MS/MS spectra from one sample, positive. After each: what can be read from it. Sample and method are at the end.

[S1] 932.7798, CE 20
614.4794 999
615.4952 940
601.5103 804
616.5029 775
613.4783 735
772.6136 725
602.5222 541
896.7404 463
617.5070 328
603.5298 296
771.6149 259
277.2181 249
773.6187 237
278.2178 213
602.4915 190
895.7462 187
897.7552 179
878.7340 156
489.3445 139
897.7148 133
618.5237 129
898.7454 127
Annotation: Ion formula probably C57H104NO8+. Likely class: Glycerolipids. The selected precursor is its M+2 isotope peak. RT 6.2 min.

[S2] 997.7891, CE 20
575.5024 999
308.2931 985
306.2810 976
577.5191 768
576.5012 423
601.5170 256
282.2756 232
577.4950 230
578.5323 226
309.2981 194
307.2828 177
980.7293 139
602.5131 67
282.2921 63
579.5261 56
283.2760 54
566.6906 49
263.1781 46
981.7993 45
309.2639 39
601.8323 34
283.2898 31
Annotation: Tentatively CCCC=CCC=CCCCCCCCC(=O)OC(COC(=O)CCCCCCCCCCCCCCCCC)COP(=O)(O)OCCNC(=O)CCCCCCCCCC=CCCCCCC or a related isomer (C57H106NO9P, [M+NH4]+). Another ion of the same compound would help confirm this. RT 6.2 min.
Peak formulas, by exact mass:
  306.2810 C20H36NO+
  308.2931 C20H38NO+
  576.5012 C36H66NO4+
  602.5131 C38H68NO4+

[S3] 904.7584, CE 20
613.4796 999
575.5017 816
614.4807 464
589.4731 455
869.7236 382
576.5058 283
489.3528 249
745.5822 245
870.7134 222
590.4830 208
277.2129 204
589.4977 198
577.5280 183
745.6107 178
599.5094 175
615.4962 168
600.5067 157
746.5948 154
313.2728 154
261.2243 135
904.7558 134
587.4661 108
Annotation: Composition C55H102NO8+; not identified further. Likely class: Glycerolipids. RT 6.2 min.
Peak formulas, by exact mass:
  313.2728 C19H37O3+
  489.3528 C37H45+
  575.5017 C37H67O4+
  587.4661 C37H63O5+
  589.4731 C36H63NO5+•
  615.4962 C39H67O5+
  745.5822 C45H79NO7+•
  746.5948 C45H80NO7+
  869.7236 C55H97O7+ (loss of H2O + NH3)
  870.7134 C54H96NO7+ (loss of CH6O)
  904.7558 C55H102NO8+ (precursor)

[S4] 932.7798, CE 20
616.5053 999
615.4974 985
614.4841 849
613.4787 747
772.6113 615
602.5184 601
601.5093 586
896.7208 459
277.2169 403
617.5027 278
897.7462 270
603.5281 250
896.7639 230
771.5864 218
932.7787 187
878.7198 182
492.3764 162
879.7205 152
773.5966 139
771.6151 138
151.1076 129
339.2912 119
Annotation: Ion formula probably C57H104NO8+. Likely class: Glycerolipids. The selected precursor is its M+2 isotope peak. RT 6.2 min.

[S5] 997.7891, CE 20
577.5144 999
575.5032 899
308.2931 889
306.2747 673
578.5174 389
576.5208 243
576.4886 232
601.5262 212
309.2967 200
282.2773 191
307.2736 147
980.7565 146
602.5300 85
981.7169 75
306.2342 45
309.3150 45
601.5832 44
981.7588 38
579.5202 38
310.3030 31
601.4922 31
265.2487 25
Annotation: Tentatively CCCC=CCC=CCCCCCCCC(=O)OC(COC(=O)CCCCCCCCCCCCCCCCC)COP(=O)(O)OCCNC(=O)CCCCCCCCCC=CCCCCCC or a related isomer (C57H106NO9P, [M+NH4]+). Another ion of the same compound would help confirm this. RT 6.2 min.
Peak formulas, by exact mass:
  307.2736 C19H35N2O+
  308.2931 C20H38NO+
  309.3150 C21H41O+
  576.5208 C33H70NO6+

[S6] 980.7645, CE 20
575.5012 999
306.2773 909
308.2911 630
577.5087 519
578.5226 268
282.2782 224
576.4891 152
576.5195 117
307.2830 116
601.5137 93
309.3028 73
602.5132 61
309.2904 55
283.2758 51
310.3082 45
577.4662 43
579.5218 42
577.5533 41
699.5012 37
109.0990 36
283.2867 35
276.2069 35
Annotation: Tentatively CCCC=CCC=CCCCCCCCC(=O)OC(COC(=O)CCCCCCCCCCCCCCCCC)COP(=O)(O)OCCNC(=O)CCCCCCCCCC=CCCCCCC or a related isomer (C57H106NO9P, [M+H]+). Likely class: Glycerophospholipids. RT 6.2 min.
Peak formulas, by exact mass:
  282.2782 C18H36NO+
  306.2773 C20H36NO+
  575.5012 C37H67O4+
  576.5195 C33H70NO6+
  577.5533 C38H73O3+
  602.5132 C38H68NO4+
Structure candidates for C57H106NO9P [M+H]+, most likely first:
  CCCCCC=CCC=CCCCCCCCC(=O)NCCOP(=O)(O)OCC(COC(=O)CCCCCCCCCCCCCCC)OC(=O)CCCCCCCC=CCCCCCCCC 0.09
  CCCC=CCC=CCCCCCCCC(=O)OC(COC(=O)CCCCCCCCCCCCCCCCC)COP(=O)(O)OCCNC(=O)CCCCCCCCCC=CCCCCCC 0.06
  none of these 0.85

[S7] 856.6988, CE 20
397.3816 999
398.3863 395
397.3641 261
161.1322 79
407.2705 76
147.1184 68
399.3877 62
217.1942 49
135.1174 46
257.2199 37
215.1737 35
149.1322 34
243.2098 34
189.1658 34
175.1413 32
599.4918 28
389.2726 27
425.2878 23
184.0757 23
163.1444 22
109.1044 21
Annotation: Tentatively CCCCCC=CCC=CCCCCCCCC(=O)OCC1OC(OC2CCC3(C)C(=CCC4C3CCC3(C)C(C(C)CCC(CC)C(C)C)CCC43)C2)C(O)C(O)C1O or a related isomer (C53H90O7, [M+NH4]+). RT 6.2 min.
Peak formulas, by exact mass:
  135.1174 C10H15+
  161.1322 C12H17+
  217.1942 C16H25+
  397.3816 C29H49+
Structure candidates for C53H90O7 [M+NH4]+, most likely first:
  CCCCCC=CCC=CCCCCCCCC(=O)OCC1OC(OC2CCC3(C)C(=CCC4C3CCC3(C)C(C(C)CCC(CC)C(C)C)CCC43)C2)C(O)C(O)C1O 0.61
  CCCCCC=CCC=CCCCCCCCC(=O)OC1C(O)C(CO)OC(OC2CCC3(C)C(=CCC4C3CCC3(C)C(C(C)CCC(CC)C(C)C)CCC43)C2)C1O 0.09
  none of these 0.30

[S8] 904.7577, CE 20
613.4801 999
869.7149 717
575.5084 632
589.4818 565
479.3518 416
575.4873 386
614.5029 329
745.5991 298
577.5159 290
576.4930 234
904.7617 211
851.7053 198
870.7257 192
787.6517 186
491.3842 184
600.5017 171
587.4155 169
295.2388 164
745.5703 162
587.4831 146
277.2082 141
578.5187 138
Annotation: Ion formula probably C55H102NO8+. RT 6.2 min.
Peak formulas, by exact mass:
  479.3518 C32H47O3+
  575.4873 C33H67O7+
  577.5159 C37H69O4+
  589.4818 C37H65O5+
  600.5017 C38H66NO4+
  614.5029 C35H68NO7+
  745.5991 C46H81O7+
  870.7257 C55H98O7+•
  904.7617 C55H102NO8+ (precursor)

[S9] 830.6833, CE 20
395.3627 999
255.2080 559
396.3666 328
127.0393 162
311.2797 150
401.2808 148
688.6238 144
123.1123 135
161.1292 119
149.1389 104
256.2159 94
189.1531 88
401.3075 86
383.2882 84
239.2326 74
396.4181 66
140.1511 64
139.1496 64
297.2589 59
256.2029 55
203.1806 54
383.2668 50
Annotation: Composition C51H92NO7+; not identified further. A better scan would help confirm this. Much of the strong signal is not assigned to this ion. RT 6.2 min.

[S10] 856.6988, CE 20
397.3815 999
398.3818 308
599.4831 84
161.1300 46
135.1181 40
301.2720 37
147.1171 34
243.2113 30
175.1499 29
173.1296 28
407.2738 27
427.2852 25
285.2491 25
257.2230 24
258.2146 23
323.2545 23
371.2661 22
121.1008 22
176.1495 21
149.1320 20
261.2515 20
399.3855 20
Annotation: C53H94NO7+; most likely C53H90O7 as [M+NH4]+. No structure assigned. Likely class: Steroids and steroid derivatives. A better scan would help confirm this. RT 6.3 min.
Peak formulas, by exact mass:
  397.3815 C29H49+
Structure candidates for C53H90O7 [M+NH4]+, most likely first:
  CCCCCC=CCC=CCCCCCCCC(=O)OCC1OC(OC2CCC3(C)C(=CCC4C3CCC3(C)C(C(C)CCC(CC)C(C)C)CCC43)C2)C(O)C(O)C1O 0.28
  CCCCCCC=CCC=CCCCCCCC(=O)OCC1OC(OC2CCC3(C)C(=CCC4C3CCC3(C)C(C(C)CCC(CC)C(C)C)CCC43)C2)C(O)C(O)C1O 0.04
  Isofucosterol 3-O-[6-O-(9-Octadecenoyl)-b-glucopyranoside], CC=C(CCC(C)C1CCC2C3CC=C4CC(OC5OC(COC(=O)CCCCCCCC=CCCCCCCCC)C(O)C(O)C5O)CCC4(C)C3CCC12C)C(C)C 0.03
  CCCCCCCCCC=CCCCCCCCC(=O)OCC1OC(OC2CCC3(C)C(=CCC4C3CCC3(C)C(C(C)C=CC(C)C(C)C)CCC43)C2)C(O)C(O)C1O 0.03
  none of these 0.62

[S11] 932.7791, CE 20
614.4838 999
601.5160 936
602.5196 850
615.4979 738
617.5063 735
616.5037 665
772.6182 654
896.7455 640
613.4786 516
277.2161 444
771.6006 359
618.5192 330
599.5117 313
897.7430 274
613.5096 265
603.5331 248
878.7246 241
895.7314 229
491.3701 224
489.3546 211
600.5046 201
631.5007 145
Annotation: Ion formula probably C57H104NO8+. Likely class: Glycerolipids. The selected precursor is its M+2 isotope peak. RT 6.3 min.

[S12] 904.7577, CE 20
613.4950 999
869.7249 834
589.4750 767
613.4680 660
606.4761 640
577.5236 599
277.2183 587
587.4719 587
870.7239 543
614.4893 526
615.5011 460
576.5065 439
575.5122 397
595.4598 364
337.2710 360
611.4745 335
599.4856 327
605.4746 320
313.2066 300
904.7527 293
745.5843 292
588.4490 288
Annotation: Composition C55H102NO8+; not identified further. Likely class: Glycerolipids. A better scan would help confirm this. RT 6.3 min.
Peak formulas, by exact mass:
  588.4490 C32H62NO8+
  595.4598 C35H63O7+
  599.4856 C35H67O7+
  605.4746 C37H65O6+
  606.4761 C36H64NO6+
  611.4745 C35H65NO7+•
  613.4680 C35H65O8+
  614.4893 C39H66O5+•
  615.5011 C39H67O5+
  745.5843 C45H79NO7+•
  869.7249 C55H97O7+ (loss of H2O + NH3)
  870.7239 C54H96NO7+ (loss of CH6O)
  904.7527 C55H102NO8+ (precursor)

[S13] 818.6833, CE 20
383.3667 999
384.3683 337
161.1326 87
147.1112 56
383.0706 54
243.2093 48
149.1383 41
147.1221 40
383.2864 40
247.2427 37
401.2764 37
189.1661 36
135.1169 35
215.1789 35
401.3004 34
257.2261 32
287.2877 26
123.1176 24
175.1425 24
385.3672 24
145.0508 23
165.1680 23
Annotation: Tentatively CCCCCCCCCCCCCCCC(=O)OCC1OC(OC2CCC3(C)C(=CCC4C3CCC3(C)C(C(C)CCC(C)C(C)C)CCC43)C2)C(O)C(O)C1O or a related isomer (C50H88O7, [M+NH4]+). Likely class: Steroids and steroid derivatives. RT 6.3 min.
Peak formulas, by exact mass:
  161.1326 C12H17+
  243.2093 C18H27+
  383.3667 C28H47+
Structure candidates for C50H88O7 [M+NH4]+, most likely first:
  CCCCCCCCCCCCCCCC(=O)OCC1OC(OC2CCC3(C)C(=CCC4C3CCC3(C)C(C(C)CCC(C)C(C)C)CCC43)C2)C(O)C(O)C1O 0.53
  none of these 0.47

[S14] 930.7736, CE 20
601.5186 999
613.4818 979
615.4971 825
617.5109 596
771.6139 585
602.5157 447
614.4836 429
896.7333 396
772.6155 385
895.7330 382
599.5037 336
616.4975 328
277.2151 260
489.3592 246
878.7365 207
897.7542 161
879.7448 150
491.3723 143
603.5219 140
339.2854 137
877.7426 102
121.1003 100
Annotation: Ion formula probably C57H104NO8+. Likely class: Glycerolipids. RT 6.3 min.
Peak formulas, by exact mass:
  121.1003 C9H13+
  277.2151 C18H29O2+
  489.3592 C30H49O5+
  491.3723 C30H51O5+
  599.5037 C39H67O4+
  601.5186 C39H69O4+
  602.5157 C38H68NO4+
  613.4818 C39H65O5+
  615.4971 C39H67O5+
  617.5109 C39H69O5+
  771.6139 C48H83O7+
  878.7365 C57H98O6+•
  895.7330 C57H99O7+ (loss of H2O + NH3)
  896.7333 C56H98NO7+ (loss of CH6O)

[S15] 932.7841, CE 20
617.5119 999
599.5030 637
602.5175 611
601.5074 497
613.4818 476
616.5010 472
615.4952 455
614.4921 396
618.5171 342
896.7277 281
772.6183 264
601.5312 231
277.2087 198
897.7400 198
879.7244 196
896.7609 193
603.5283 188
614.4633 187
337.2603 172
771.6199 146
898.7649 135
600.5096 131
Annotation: Composition C57H106NO8+; not identified further. Likely class: Glycerolipids. A better scan would help confirm this. RT 6.3 min.
Peak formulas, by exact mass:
  337.2603 C17H37O6+
  599.5030 C39H67O4+
  600.5096 C39H68O4+•
  602.5175 C38H68NO4+
  614.4633 C34H64NO8+
  614.4921 C39H66O5+•
  615.4952 C39H67O5+
  617.5119 C39H69O5+
  772.6183 C48H84O7+•
  898.7649 C57H102O7+•

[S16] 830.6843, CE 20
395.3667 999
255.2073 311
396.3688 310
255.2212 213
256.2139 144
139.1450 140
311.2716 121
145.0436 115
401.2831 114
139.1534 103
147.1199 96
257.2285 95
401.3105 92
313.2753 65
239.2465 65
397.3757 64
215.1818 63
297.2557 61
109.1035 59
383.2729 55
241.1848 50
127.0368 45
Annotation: Tentatively CCCCCCCCCCCCCCCCC(=O)OCC1OC(OC2CCC3(C)C(=CCC4C3CCC3(C)C(C(C)C=CC(C)C(C)C)CCC43)C2)C(O)C(O)C1O or a related isomer (C51H88O7, [M+NH4]+). RT 6.3 min.

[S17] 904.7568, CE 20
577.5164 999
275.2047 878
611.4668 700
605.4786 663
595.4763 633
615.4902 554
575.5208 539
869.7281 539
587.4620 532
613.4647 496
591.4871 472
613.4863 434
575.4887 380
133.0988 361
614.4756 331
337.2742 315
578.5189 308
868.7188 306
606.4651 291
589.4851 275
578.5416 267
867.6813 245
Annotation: Composition C55H102NO8+; not identified further. A better scan would help confirm this. RT 6.3 min.

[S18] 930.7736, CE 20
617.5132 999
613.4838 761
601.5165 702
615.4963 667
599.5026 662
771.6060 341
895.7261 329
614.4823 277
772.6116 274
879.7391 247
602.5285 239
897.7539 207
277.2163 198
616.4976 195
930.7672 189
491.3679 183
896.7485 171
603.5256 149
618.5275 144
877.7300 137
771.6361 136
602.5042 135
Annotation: Ion formula probably C57H104NO8+. Likely class: Glycerolipids. RT 6.3 min.
Peak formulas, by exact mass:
  277.2163 C18H29O2+
  491.3679 C37H47+
  599.5026 C39H67O4+
  601.5165 C39H69O4+
  602.5285 C39H70O4+•
  603.5256 C38H69NO4+•
  613.4838 C39H65O5+
  615.4963 C39H67O5+
  617.5132 C39H69O5+
  618.5275 C35H72NO7+
  771.6361 C48H85NO6+•
  772.6116 C47H82NO7+
  877.7300 C57H97O6+ (loss of 2 H2O + NH3)
  896.7485 C57H100O7+•
  930.7672 C57H104NO8+ (precursor)

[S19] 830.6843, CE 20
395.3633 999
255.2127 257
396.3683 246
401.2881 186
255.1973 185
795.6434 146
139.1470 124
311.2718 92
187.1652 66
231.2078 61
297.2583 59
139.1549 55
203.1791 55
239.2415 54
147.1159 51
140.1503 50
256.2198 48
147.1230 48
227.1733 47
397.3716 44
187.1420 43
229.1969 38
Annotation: Composition C51H92NO7+; not identified further. A better scan would help confirm this. Much of the strong signal is not assigned to this ion. RT 6.3 min.

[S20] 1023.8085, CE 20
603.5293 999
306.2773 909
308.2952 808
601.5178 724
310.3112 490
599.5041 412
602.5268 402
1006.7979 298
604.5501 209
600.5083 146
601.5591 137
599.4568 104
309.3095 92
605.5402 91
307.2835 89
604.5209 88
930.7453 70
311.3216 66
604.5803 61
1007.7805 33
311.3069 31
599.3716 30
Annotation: Tentatively CCCCC=CCCCCCCCC(=O)OC(COC(=O)CCCCCCCCCCCC=CCC=CCCCCC)COP(=O)(O)OCCNC(=O)CCCCCCCC=CCCCCCCCC or a related isomer (C59H108NO9P, [M+NH4]+). RT 6.3 min.
Peak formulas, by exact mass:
  306.2773 C20H36NO+
  308.2952 C20H38NO+
  310.3112 C20H40NO+
  599.4568 C33H64N2O5P+
  602.5268 C35H73NO4P+
  604.5501 C35H74NO6+

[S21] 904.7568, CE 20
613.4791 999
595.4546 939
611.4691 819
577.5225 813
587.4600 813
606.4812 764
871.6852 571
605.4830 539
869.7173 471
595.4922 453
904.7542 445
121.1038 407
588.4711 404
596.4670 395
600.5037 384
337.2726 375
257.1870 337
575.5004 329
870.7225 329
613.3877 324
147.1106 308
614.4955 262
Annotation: Composition C55H102NO8+; not identified further. A better scan would help confirm this. RT 6.3 min.

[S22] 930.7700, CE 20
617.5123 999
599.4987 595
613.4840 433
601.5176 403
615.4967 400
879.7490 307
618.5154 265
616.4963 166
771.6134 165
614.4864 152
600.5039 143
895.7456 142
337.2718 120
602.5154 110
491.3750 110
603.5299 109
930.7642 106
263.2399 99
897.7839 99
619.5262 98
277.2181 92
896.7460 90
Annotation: Ion formula probably C57H104NO8+. RT 6.3 min.
Peak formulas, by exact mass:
  337.2718 C21H37O3+
  491.3750 C30H51O5+
  601.5176 C39H69O4+
  602.5154 C38H68NO4+
  613.4840 C39H65O5+
  615.4967 C39H67O5+
  616.4963 C38H66NO5+
  617.5123 C39H69O5+
  619.5262 C39H71O5+
  771.6134 C48H83O7+

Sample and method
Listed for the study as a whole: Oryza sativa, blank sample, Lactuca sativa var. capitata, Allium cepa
Mass spectrometer: Waters Xevo G2 Q-Tof
Run details: cultivar: Enrei; tissue: seed; organism: Glycine max
Study: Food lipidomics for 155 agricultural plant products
